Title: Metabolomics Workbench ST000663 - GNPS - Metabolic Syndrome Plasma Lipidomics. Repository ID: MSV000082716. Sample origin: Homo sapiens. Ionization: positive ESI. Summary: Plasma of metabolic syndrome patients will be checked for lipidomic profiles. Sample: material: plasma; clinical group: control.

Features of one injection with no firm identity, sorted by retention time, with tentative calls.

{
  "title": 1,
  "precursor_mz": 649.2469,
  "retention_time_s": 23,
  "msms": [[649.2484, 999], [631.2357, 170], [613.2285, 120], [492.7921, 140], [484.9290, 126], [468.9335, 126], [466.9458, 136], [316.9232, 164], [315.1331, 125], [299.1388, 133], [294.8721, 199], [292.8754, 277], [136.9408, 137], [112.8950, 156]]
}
Losses from the precursor: H2O to 631.2357, 2 H2O to 613.2285.

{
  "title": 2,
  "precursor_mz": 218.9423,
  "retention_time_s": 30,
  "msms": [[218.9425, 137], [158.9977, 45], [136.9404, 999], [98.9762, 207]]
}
Reads as inorganic or metal-containing ion. Estimated probability 0.80.

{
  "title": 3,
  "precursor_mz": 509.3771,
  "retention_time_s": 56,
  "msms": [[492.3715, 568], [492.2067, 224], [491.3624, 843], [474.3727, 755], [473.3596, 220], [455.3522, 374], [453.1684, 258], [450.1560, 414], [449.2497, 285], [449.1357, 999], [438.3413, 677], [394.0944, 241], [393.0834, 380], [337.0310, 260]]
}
No annotation.

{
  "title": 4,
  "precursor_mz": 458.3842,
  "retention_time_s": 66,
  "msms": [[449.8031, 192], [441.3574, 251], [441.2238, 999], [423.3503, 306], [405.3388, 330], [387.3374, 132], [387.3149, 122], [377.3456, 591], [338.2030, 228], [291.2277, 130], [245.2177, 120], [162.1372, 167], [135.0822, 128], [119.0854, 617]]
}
Best ion formula, uncertain: C26H52NO5+. This spectrum alone may not be enough to confirm it.

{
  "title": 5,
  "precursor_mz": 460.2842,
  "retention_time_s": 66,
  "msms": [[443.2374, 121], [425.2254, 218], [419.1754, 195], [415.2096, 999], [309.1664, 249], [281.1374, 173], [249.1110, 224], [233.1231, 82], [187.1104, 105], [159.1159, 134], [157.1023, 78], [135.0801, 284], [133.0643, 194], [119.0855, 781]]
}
Fragments with one fitting formula: 157.1023 C12H13+, 119.0855 C9H11+.

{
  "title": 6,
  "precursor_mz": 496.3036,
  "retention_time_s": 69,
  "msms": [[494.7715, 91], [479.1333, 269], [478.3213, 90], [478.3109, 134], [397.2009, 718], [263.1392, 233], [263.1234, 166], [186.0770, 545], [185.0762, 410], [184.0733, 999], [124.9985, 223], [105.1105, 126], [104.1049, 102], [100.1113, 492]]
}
Fragments with one fitting formula: 100.1113 C6H14N+.

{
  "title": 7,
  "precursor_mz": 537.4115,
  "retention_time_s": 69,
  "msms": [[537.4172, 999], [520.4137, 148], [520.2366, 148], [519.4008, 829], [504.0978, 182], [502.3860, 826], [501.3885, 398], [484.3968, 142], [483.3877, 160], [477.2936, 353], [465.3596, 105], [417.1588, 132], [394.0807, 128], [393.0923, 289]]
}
Best ion formula, uncertain: C30H58NaO6+.

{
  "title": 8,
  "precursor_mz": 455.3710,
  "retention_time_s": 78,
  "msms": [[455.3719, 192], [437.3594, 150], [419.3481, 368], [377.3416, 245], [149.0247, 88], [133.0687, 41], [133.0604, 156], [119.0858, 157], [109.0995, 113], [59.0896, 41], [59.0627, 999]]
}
Losses from the precursor: H2O to 437.3594. Fragments with one fitting formula: 119.0858 C9H11+.
